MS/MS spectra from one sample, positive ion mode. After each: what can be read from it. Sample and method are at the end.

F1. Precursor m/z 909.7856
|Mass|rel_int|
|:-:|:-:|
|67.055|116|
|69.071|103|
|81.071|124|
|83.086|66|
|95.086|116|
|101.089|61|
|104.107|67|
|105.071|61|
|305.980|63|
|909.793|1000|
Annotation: Tentatively the lipid HexCer 48:3;O2 (C54H101NO8, [M+NH4]+). Retention time: 5.2 min.
Fragment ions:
67.055 C5H7+
69.071 C5H9+
81.071 C6H9+
83.086 C6H11+
95.086 C7H11+
104.107 C5H14NO+
105.071 C8H9+
909.793 C54H105N2O8+ (precursor)

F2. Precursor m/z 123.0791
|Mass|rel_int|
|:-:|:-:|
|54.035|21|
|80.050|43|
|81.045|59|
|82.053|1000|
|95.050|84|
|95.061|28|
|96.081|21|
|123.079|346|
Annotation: Small ions: 95.050 C6H7O+, 81.045 C4H5N2+. Retention time: 5.2 min.

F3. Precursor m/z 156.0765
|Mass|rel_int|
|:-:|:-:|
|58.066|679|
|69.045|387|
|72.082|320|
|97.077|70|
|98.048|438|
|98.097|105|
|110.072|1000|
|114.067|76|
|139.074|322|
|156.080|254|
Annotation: Tentatively histidine, NC(Cc1c[nH]cn1)C(=O)O (C6H9N3O2, [M+H]+). Retention time: 5.2 min.
Fragment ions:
58.066 C3H8N+ (loss of C3H2N2O2)
69.045 C3H5N2+ (loss of C3H5NO2)
72.082 C4H10N+ (loss of C2N2O2)
97.077 C5H9N2+ (loss of CHNO2)
110.072 C5H8N3+ (loss of CH2O2)
114.067 C4H8N3O+ (loss of C2H2O)
139.074 C6H9N3O+•
Ranked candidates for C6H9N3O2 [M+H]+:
histidine, NC(Cc1c[nH]cn1)C(=O)O, p=55%
other, p=45%

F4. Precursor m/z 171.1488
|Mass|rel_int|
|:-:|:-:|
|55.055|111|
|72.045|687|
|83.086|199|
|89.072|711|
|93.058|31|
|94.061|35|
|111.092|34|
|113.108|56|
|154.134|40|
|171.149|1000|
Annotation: Ion C9H19N2O+, likely [M+H]+ of C9H18N2O; structure open. Retention time: 5.2 min.
Fragment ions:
55.055 C4H7+
72.045 C3H6NO+ (loss of C6H13N)
83.086 C6H11+ (loss of C3H8N2O)
89.072 C3H9N2O+ (loss of C6H10)
111.092 C6H11N2+ (loss of C3H8O)
113.108 C6H13N2+ (loss of C3H6O)
171.149 C9H19N2O+ (precursor)
Ranked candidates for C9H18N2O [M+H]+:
3-Cyclohexyl-1,1-dimethylurea, CN(C)C(=O)NC1CCCCC1, p=28%
other, p=72%

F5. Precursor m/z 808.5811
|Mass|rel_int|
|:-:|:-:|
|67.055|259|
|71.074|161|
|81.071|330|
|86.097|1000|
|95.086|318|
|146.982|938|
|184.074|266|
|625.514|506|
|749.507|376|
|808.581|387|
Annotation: Ion C44H84NNaO8P+, likely [M+Na]+ of C44H84NO8P; structure open. Retention time: 5.3 min.
Fragment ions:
67.055 C5H7+
81.071 C6H9+
86.097 C5H12N+
95.086 C7H11+
146.982 C2H5NaO4P+
808.581 C44H84NNaO8P+ (precursor)

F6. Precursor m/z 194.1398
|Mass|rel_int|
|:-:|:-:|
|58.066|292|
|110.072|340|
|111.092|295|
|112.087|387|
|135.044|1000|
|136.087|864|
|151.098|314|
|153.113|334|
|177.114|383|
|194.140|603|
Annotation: Best ion formula, uncertain: C9H16N5+. Retention time: 5.3 min.
Fragment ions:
58.066 C3H8N+
110.072 C5H8N3+ (loss of C4H8N2)
111.092 C6H11N2+ (loss of C3H5N3)
112.087 C5H10N3+ (loss of C4H6N2)
136.087 C7H10N3+ (loss of C2H6N2)
151.098 C7H11N4+ (loss of C2H5N)
153.113 C7H13N4+ (loss of C2H3N)
194.140 C9H16N5+ (precursor)

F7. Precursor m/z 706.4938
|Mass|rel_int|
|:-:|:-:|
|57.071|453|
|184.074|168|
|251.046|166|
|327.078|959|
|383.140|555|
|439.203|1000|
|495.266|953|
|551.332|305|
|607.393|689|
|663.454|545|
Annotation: Small ions: 57.071 C4H9+. Retention time: 5.3 min.

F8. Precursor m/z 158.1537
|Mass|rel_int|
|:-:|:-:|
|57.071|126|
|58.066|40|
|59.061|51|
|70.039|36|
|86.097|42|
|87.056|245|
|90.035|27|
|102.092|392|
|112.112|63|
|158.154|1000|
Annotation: Ion C9H20NO+, likely [M+H]+ of C9H19NO; structure open. Retention time: 5.3 min.
Fragment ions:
57.071 C4H9+
58.066 C3H8N+
86.097 C5H12N+ (loss of C4H8O)
102.092 C5H12NO+ (loss of C4H8)
112.112 C7H14N+ (loss of C2H6O)
158.154 C9H20NO+ (precursor)

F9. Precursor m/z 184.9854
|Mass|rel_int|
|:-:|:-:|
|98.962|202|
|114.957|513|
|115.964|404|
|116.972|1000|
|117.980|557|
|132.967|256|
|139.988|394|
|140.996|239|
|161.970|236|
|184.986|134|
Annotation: Reads as inorganic or metal-containing ion. Retention time: 5.3 min.

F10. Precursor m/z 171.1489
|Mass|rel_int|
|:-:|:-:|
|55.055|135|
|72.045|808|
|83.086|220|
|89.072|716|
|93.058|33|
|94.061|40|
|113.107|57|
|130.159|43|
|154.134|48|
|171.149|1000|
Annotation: Ion C9H19N2O+, likely [M+H]+ of C9H18N2O; structure open. Retention time: 5.4 min.
Fragment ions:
55.055 C4H7+
72.045 C3H6NO+ (loss of C6H13N)
83.086 C6H11+ (loss of C3H8N2O)
89.072 C3H9N2O+ (loss of C6H10)
113.107 C6H13N2+ (loss of C3H6O)
171.149 C9H19N2O+ (precursor)
Ranked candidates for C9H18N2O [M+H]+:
3-Cyclohexyl-1,1-dimethylurea, CN(C)C(=O)NC1CCCCC1, p=28%
other, p=72%

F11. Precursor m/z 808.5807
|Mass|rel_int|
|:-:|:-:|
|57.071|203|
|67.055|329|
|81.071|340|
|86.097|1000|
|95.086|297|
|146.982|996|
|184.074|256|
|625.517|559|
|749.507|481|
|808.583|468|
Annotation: Ion C44H84NNaO8P+, likely [M+Na]+ of C44H84NO8P; structure open. Retention time: 5.4 min.
Fragment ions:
57.071 C4H9+
67.055 C5H7+
81.071 C6H9+
86.097 C5H12N+
95.086 C7H11+
146.982 C2H5NaO4P+
808.583 C44H84NNaO8P+ (precursor)

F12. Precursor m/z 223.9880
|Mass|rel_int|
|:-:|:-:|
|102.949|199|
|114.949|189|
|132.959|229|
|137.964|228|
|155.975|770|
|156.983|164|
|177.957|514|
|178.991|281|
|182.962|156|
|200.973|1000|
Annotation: Reads as inorganic or metal-containing ion. Retention time: 5.5 min.

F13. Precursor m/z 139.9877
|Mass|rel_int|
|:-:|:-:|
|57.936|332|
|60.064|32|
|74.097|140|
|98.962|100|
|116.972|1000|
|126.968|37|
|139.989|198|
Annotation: Reads as inorganic or metal-containing ion. This scan alone may not settle the call. Retention time: 5.7 min.

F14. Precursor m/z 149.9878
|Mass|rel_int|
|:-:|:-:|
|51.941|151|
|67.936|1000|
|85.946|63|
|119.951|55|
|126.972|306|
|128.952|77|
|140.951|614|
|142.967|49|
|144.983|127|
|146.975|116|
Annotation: Reads as inorganic or metal-containing ion. Retention time: 5.7 min.

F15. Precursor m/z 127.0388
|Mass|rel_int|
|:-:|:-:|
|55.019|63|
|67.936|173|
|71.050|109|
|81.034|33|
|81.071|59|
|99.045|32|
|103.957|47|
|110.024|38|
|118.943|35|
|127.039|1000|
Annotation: Composition C6H7O3+; not identified further. Retention time: 5.7 min.

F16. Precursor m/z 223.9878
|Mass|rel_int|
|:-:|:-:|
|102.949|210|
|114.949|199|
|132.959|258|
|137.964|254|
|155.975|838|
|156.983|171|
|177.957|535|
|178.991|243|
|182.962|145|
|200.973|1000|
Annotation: Reads as inorganic or metal-containing ion. Retention time: 5.7 min.

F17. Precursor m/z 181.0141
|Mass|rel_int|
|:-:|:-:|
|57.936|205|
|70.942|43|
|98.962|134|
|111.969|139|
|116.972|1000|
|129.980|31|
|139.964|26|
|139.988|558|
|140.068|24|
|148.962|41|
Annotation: Reads as inorganic or metal-containing ion. Retention time: 5.8 min.

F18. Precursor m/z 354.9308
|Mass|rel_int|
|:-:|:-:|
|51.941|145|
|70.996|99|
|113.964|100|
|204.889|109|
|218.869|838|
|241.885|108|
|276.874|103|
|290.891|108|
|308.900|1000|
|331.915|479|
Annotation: Reads as inorganic or metal-containing ion. Retention time: 5.8 min.

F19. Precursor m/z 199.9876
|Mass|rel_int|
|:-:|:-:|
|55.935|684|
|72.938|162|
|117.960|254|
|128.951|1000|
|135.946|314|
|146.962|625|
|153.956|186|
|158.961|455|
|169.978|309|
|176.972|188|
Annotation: Reads as inorganic or metal-containing ion. Retention time: 5.8 min.

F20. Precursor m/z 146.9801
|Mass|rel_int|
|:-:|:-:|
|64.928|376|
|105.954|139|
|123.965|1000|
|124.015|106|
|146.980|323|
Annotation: Reads as inorganic or metal-containing ion. Retention time: 5.8 min.

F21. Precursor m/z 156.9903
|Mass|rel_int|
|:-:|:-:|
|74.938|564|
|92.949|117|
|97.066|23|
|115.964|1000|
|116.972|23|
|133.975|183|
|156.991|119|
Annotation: Reads as inorganic or metal-containing ion. Retention time: 5.8 min.

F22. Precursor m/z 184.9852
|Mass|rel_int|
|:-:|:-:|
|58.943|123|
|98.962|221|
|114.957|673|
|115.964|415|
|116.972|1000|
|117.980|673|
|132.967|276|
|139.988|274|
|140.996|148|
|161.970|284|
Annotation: Reads as inorganic or metal-containing ion. Retention time: 5.8 min.

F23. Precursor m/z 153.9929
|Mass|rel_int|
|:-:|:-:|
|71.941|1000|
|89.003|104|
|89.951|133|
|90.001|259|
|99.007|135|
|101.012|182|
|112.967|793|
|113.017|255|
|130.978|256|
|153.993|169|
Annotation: Reads as inorganic or metal-containing ion. This scan alone may not settle the call. Retention time: 5.8 min.

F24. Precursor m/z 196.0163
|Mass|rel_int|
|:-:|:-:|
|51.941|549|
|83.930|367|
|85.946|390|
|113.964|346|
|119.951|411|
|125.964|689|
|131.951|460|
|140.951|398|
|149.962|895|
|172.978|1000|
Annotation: Reads as inorganic or metal-containing ion. Retention time: 5.8 min.

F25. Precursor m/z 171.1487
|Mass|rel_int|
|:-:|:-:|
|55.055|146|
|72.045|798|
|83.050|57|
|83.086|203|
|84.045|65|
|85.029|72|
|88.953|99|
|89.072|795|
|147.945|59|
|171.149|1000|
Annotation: Tentatively 3-Cyclohexyl-1,1-dimethylurea, CN(C)C(=O)NC1CCCCC1 (C9H18N2O, [M+H]+). Retention time: 5.8 min.
Fragment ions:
55.055 C4H7+
72.045 C3H6NO+ (loss of C6H13N)
83.050 C5H7O+ (loss of C4H12N2)
83.086 C6H11+ (loss of C3H8N2O)
84.045 C4H6NO+ (loss of C5H13N)
89.072 C3H9N2O+ (loss of C6H10)
171.149 C9H19N2O+ (precursor)
Ranked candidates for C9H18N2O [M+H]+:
3-Cyclohexyl-1,1-dimethylurea, CN(C)C(=O)NC1CCCCC1, p=54%
other, p=46%

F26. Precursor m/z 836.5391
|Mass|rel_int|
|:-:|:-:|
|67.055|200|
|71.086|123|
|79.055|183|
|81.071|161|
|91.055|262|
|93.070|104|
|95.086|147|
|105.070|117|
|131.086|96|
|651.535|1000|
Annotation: Composition C46H79NO10P+; not identified further. Retention time: 5.8 min.
Fragment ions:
67.055 C5H7+
71.086 C5H11+
79.055 C6H7+
81.071 C6H9+
91.055 C7H7+
93.070 C7H9+
95.086 C7H11+
105.070 C8H9+
131.086 C10H11+

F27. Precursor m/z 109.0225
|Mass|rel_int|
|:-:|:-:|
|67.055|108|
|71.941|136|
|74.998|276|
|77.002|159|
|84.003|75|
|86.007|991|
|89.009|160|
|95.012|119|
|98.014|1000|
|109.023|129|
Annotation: No annotation. Retention time: 5.8 min.

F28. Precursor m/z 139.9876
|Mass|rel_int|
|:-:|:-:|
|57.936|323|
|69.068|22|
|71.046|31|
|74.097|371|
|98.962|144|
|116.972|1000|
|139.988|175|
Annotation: Reads as inorganic or metal-containing ion. This scan alone may not settle the call. Retention time: 5.9 min.

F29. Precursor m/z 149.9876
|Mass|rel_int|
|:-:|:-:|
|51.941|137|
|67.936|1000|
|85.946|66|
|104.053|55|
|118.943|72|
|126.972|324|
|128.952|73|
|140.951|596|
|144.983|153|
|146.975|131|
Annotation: Reads as inorganic or metal-containing ion. Retention time: 5.9 min.

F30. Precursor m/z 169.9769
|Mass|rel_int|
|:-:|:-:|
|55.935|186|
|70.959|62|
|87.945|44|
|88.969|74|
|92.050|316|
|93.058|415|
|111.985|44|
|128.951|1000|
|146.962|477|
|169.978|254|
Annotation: Reads as inorganic or metal-containing ion. Retention time: 5.9 min.

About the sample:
Source: Mus musculus
Acquired on: Q Exactive Plus
Sample metadata: method: C8 reverse phase, positive polarity, ddMS2, Q Exactive Plus; latitude and longitude as deposited: 35.19 N, 97.44 W; extract: methanol-water then dichloromethane-methanol; health: influenza; material: plasma; treatment: influenza A virus infection
Study: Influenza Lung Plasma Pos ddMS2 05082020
